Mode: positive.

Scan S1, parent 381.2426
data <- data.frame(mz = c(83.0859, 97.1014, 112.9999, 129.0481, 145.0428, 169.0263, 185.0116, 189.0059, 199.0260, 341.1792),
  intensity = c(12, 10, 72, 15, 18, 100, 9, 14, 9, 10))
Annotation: Fragments with one fitting formula: 97.1014 C7H13+, 83.0859 C6H11+. No confident formula. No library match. Retention time: 172 s.

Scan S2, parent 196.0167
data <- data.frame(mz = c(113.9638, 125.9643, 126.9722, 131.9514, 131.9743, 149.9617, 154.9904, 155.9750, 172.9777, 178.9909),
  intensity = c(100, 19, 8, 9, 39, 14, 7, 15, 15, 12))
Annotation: Reads as inorganic or metal-containing ion. Estimated probability 0.80. Retention time: 180 s.

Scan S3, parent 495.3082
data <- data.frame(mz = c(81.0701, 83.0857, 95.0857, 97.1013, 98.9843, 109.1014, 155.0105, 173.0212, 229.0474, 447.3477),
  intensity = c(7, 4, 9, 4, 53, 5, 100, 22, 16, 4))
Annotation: Ion C24H48O8P+, likely [M+H]+ of C24H47O8P; structure open. Estimated probability 0.99. Retention time: 181 s.
Annotated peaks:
  m/z 81.0701 C6H9+
  m/z 95.0857 C7H11+
  m/z 97.1013 C7H13+
  m/z 98.9843 H4O4P+
  m/z 109.1014 C8H13+
  m/z 155.0105 C3H8O5P+
  m/z 173.0212 C3H10O6P+
  m/z 229.0474 C6H14O7P+

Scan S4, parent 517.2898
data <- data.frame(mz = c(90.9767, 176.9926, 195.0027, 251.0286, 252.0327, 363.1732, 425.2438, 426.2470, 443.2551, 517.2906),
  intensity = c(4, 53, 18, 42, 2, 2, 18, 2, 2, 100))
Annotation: Tentatively the lipid LPG O-18:2 (C24H47O8P, [M+Na]+). Estimated probability 0.66. Retention time: 181 s.
Annotated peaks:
  m/z 176.9926 C3H7NaO5P+
  m/z 195.0027 C3H9NaO6P+
  m/z 251.0286 C6H13NaO7P+
  m/z 517.2906 precursor

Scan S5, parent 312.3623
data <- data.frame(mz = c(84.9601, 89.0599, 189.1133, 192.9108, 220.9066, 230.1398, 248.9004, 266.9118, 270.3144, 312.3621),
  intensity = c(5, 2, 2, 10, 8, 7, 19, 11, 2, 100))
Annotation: Ion formula probably C21H46N+. This scan alone may not settle the call. Retention time: 183 s.

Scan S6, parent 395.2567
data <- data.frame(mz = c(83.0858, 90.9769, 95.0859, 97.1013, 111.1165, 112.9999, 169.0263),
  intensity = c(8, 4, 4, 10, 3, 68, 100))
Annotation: Fragments with one fitting formula: 97.1013 C7H13+, 83.0858 C6H11+. Tentative formulas, best first: C19H40O6P+ (79% of fragment height). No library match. Retention time: 183 s.

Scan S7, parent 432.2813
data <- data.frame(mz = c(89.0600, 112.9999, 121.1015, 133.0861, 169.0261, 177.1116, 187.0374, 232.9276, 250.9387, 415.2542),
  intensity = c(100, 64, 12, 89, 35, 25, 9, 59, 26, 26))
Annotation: Likely Nonaethylene glycol, OCCOCCOCCOCCOCCOCCOCCOCCOCCO (C18H38O10, [M+NH4]+). Estimated probability 0.73. Retention time: 193 s.
Annotated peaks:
  m/z 89.0600 C4H9O2+ (*CCOCCO)
  m/z 121.1015 C9H13+
  m/z 133.0861 C6H13O3+ (*CCOCCOCCO)
  m/z 177.1116 C8H17O4+ (*CCOCCOCCOCCO)
  m/z 415.2542 C18H39O10+ (NH3 lost)
Candidates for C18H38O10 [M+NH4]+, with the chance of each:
  Nonaethylene glycol, OCCOCCOCCOCCOCCOCCOCCOCCOCCO: 0.73
  something else: 0.27

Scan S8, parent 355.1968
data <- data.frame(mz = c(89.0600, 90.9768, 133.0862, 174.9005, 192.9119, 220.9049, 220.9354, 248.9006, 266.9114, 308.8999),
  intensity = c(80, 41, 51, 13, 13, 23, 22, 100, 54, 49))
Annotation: Ion formula probably C15H31O9+. The call may need more than this one scan. Much of the strong signal is not assigned to this ion. Retention time: 197 s.

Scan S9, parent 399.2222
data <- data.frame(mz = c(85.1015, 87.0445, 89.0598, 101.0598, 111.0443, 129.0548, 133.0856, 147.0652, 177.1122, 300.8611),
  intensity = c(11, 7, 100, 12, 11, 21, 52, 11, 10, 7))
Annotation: Tentative formulas, best first: C17H35O10+ (83% of fragment height). If right, neutral C17H34O10, [M+H]+. Under C17H35O10+: assigned ions: 177.1122 C8H17O4+, 147.0652 C6H11O4+, 133.0856 C6H13O3+, 129.0548 C6H9O3+, 111.0443 C6H7O2+, 101.0598 C5H9O2+, 89.0598 C4H9O2+, 87.0445 C4H7O2+, 85.1015 C6H13+. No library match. Retention time: 224 s.

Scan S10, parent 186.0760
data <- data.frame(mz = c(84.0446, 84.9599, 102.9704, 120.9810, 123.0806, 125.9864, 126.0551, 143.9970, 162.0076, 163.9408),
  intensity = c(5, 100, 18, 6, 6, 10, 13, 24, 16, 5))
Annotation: Ion formula C8H12NO4+; adduct and structure open. Another ion of the same compound would help confirm this. Much of the strong signal is not assigned to this ion. Retention time: 237 s.

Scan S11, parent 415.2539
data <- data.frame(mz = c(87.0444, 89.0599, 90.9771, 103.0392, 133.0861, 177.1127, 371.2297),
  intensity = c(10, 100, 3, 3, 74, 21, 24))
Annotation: Likely Nonaethylene glycol, OCCOCCOCCOCCOCCOCCOCCOCCOCCO (C18H38O10, [M+H]+). Likely class: Organooxygen compounds. Estimated probability 0.90. Retention time: 243 s.
Annotated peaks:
  m/z 87.0444 C4H7O2+
  m/z 89.0599 C4H9O2+ (*CCOCCO)
  m/z 133.0861 C6H13O3+ (*CCOCCOCCO)
  m/z 177.1127 C8H17O4+ (*CCOCCOCCOCCO)
  m/z 371.2297 C16H35O9+ (C2H4O lost)
Candidates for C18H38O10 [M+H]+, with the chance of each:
  Nonaethylene glycol, OCCOCCOCCOCCOCCOCCOCCOCCOCCO: 0.90
  something else: 0.10

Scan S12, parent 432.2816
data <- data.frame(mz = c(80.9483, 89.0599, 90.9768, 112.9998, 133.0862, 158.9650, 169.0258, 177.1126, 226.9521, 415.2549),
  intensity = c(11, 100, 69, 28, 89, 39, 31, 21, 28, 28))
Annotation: Likely Nonaethylene glycol, OCCOCCOCCOCCOCCOCCOCCOCCOCCO (C18H38O10, [M+NH4]+). Likely class: Organooxygen compounds. Estimated probability 0.85. Retention time: 291 s.
Annotated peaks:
  m/z 89.0599 C4H9O2+ (*CCOCCO)
  m/z 133.0862 C6H13O3+ (*CCOCCOCCO)
  m/z 177.1126 C8H17O4+ (*CCOCCOCCOCCO)
  m/z 415.2549 C18H39O10+ (NH3 lost)
Candidates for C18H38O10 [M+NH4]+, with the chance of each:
  Nonaethylene glycol, OCCOCCOCCOCCOCCOCCOCCOCCOCCO: 0.85
  something else: 0.15

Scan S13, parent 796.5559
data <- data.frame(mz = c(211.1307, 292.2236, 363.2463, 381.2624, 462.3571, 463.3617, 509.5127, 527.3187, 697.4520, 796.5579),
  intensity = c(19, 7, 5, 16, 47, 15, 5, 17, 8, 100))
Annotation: [M+Na]+ of C42H79NO11; a weak lead is Rhizoleucinoside, CCCCCCCC(CC(=O)NC(CO)CC(C)C)OC(=O)CC(CCCCCCC)OC(=O)CC(CCCCCCC)OC1OC(C)C(O)C(O)C1O or something close to it. Likely class: Fatty Acyls. Estimated probability 0.63. Retention time: 303 s.
Annotated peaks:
  m/z 211.1307 C10H20NaO3+
  m/z 292.2236 C16H31NNaO2+
  m/z 697.4520 C36H66NaO11+ (C6H13N lost)
  m/z 796.5579 precursor
Candidates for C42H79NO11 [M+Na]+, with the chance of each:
  Rhizoleucinoside, CCCCCCCC(CC(=O)NC(CO)CC(C)C)OC(=O)CC(CCCCCCC)OC(=O)CC(CCCCCCC)OC1OC(C)C(O)C(O)C1O: 0.63
  something else: 0.37

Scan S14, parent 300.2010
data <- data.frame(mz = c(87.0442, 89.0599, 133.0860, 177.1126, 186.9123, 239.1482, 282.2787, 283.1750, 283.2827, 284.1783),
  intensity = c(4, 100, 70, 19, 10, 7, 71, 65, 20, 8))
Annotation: Likely Hexaethylene glycol, OCCOCCOCCOCCOCCOCCO (C12H26O7, [M+NH4]+). Estimated probability 0.72. Retention time: 306 s.
Annotated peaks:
  m/z 89.0599 C4H9O2+ (*CCOCCO)
  m/z 133.0860 C6H13O3+ (*CCOCCOCCO)
  m/z 239.1482 C10H23O6+ (*OCCOCCOCCOCCOCCO)
  m/z 283.1750 C12H27O7+ (NH3 lost)
Candidates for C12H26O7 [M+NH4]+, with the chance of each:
  Hexaethylene glycol, OCCOCCOCCOCCOCCOCCO: 0.72
  something else: 0.28

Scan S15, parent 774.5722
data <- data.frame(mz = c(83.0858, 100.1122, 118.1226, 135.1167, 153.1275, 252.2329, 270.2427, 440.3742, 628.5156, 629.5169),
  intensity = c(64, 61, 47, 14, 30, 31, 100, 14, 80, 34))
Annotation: [M+H]+ of C42H79NO11; a weak lead is Rhizoleucinoside, CCCCCCCC(CC(=O)NC(CO)CC(C)C)OC(=O)CC(CCCCCCC)OC(=O)CC(CCCCCCC)OC1OC(C)C(O)C(O)C1O or something close to it. Likely class: Fatty Acyls. Estimated probability 0.52. Retention time: 308 s.
Annotated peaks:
  m/z 83.0858 C6H11+
  m/z 100.1122 C6H14N+
  m/z 118.1226 C6H16NO+
  m/z 135.1167 C10H15+
  m/z 153.1275 C10H17O+
  m/z 252.2329 C16H30NO+
  m/z 270.2427 C16H32NO2+
  m/z 440.3742 C26H50NO4+
  m/z 628.5156 C36H70NO7+
Candidates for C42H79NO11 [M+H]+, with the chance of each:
  Rhizoleucinoside, CCCCCCCC(CC(=O)NC(CO)CC(C)C)OC(=O)CC(CCCCCCC)OC(=O)CC(CCCCCCC)OC1OC(C)C(O)C(O)C1O: 0.40
  something else: 0.60

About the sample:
Instrument: Q Exactive
Study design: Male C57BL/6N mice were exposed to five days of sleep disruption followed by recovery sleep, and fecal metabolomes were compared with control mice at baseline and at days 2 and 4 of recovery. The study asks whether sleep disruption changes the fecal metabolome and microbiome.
Method: C18 UHPLC, Q Exactive, positive mode
Run type: blank
Study: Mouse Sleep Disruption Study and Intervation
Tags: Sleep Disruption
